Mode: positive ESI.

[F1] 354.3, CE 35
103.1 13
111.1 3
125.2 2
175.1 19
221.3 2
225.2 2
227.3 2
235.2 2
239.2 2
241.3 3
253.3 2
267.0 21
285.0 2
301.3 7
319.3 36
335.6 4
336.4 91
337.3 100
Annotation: Best ion formula, uncertain: C22H44NO2+. This spectrum alone may not be enough to confirm it. Elutes at 903 s.

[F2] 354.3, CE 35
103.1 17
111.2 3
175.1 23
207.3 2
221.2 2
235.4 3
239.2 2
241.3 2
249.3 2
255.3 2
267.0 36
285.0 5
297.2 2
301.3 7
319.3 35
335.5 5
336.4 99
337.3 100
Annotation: Best ion formula, uncertain: C22H44NO2+. This spectrum alone may not be enough to confirm it. Elutes at 905 s.

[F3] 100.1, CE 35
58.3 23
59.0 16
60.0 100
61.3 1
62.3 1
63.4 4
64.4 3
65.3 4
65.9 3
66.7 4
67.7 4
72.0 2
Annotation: Best ion formula, uncertain: C5H10NO+. This spectrum alone may not be enough to confirm it. Elutes at 905 s.

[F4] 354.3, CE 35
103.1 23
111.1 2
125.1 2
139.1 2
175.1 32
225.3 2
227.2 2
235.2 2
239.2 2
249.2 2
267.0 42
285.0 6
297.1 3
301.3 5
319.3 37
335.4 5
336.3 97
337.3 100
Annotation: Best ion formula, uncertain: C22H44NO2+. This spectrum alone may not be enough to confirm it. Elutes at 906 s.

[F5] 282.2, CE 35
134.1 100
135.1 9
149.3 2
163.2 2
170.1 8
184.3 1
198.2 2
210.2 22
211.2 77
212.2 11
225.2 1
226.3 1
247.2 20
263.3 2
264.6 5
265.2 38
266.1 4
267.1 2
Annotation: Best ion formula, uncertain: C20H28N+. This spectrum alone may not be enough to confirm it. Elutes at 907 s.

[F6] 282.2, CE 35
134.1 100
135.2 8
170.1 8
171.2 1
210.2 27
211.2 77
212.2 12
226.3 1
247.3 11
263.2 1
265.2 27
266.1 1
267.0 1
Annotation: Best ion formula, uncertain: C20H28N+. This spectrum alone may not be enough to confirm it. Elutes at 908 s.

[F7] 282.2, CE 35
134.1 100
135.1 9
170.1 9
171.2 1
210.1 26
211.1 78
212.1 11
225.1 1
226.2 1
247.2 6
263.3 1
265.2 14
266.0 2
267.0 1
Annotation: Best ion formula, uncertain: C20H28N+. This spectrum alone may not be enough to confirm it. Elutes at 912 s.

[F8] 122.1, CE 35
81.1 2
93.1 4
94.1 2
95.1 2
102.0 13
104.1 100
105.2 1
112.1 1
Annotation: Best ion formula, uncertain: C8H12N+. This spectrum alone may not be enough to confirm it. Elutes at 912 s.

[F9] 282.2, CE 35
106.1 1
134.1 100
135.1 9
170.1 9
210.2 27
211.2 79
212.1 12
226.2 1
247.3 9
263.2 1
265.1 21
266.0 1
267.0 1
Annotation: Best ion formula, uncertain: C20H28N+. This spectrum alone may not be enough to confirm it. Elutes at 913 s.

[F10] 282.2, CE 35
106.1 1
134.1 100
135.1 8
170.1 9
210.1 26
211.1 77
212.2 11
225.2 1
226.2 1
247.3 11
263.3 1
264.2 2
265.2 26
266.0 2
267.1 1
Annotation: Best ion formula, uncertain: C20H28N+. This spectrum alone may not be enough to confirm it. Elutes at 914 s.

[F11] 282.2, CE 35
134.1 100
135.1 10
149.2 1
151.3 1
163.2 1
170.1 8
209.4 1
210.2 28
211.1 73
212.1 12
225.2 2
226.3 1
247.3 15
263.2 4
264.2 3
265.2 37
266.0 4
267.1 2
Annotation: Best ion formula, uncertain: C20H28N+. This spectrum alone may not be enough to confirm it. Elutes at 915 s.

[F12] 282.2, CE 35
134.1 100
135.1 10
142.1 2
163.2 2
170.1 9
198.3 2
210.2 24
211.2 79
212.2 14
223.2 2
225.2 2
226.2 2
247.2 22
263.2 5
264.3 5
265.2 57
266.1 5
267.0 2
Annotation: Best ion formula, uncertain: C20H28N+. This spectrum alone may not be enough to confirm it. Elutes at 916 s.

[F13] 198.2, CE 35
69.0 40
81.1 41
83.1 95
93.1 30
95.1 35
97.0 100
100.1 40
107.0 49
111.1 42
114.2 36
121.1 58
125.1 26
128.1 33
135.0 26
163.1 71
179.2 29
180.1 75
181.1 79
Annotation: Best ion formula, uncertain: C12H24NO+. This spectrum alone may not be enough to confirm it. Elutes at 918 s.

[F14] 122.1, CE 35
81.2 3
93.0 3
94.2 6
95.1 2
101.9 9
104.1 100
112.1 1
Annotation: Best ion formula, uncertain: C8H12N+. This spectrum alone may not be enough to confirm it. Elutes at 919 s.

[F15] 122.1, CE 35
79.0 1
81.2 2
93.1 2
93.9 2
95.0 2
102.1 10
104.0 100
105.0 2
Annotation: Best ion formula, uncertain: C8H12N+. This spectrum alone may not be enough to confirm it. Elutes at 920 s.

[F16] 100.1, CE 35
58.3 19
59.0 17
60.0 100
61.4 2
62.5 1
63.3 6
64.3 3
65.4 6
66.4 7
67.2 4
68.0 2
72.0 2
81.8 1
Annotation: Best ion formula, uncertain: C5H10NO+. This spectrum alone may not be enough to confirm it. Elutes at 920 s.

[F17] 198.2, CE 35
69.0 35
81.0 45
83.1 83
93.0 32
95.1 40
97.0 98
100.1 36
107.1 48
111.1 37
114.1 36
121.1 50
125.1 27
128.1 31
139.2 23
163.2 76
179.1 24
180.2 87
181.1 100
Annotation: Best ion formula, uncertain: C12H24NO+. This spectrum alone may not be enough to confirm it. Elutes at 921 s.

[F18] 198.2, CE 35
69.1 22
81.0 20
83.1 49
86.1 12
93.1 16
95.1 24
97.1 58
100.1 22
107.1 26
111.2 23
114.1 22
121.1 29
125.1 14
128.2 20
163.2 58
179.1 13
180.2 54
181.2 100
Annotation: Best ion formula, uncertain: C12H24NO+. This spectrum alone may not be enough to confirm it. Elutes at 922 s.

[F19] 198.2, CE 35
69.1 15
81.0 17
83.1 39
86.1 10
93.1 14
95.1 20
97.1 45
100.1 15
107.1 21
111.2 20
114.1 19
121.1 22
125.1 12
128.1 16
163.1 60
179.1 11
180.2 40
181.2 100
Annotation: Best ion formula, uncertain: C12H24NO+. This spectrum alone may not be enough to confirm it. Elutes at 923 s.

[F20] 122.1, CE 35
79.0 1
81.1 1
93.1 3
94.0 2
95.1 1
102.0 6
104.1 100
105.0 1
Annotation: Best ion formula, uncertain: C8H12N+. This spectrum alone may not be enough to confirm it. Elutes at 924 s.

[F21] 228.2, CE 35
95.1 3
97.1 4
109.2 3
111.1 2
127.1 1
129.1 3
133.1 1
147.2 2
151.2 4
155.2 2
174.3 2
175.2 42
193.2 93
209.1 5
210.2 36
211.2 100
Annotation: Best ion formula, uncertain: C13H26NO2+. This spectrum alone may not be enough to confirm it. Elutes at 924 s.

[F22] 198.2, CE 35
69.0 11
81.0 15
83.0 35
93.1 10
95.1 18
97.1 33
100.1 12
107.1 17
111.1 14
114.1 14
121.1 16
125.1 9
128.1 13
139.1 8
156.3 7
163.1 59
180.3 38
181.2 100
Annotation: Best ion formula, uncertain: C12H24NO+. This spectrum alone may not be enough to confirm it. Elutes at 924 s.

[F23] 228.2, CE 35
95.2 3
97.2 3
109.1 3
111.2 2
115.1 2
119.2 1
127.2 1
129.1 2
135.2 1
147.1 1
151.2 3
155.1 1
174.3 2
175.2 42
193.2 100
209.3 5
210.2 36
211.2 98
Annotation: Best ion formula, uncertain: C13H26NO2+. This spectrum alone may not be enough to confirm it. Elutes at 925 s.

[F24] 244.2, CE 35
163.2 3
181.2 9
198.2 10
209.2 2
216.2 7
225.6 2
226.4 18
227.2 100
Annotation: Best ion formula, uncertain: C13H26NO3+. This spectrum alone may not be enough to confirm it. Elutes at 926 s.

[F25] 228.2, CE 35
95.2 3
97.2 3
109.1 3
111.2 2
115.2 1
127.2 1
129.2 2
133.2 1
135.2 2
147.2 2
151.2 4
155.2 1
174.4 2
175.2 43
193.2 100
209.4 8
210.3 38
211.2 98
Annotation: Best ion formula, uncertain: C13H26NO2+. This spectrum alone may not be enough to confirm it. Elutes at 927 s.

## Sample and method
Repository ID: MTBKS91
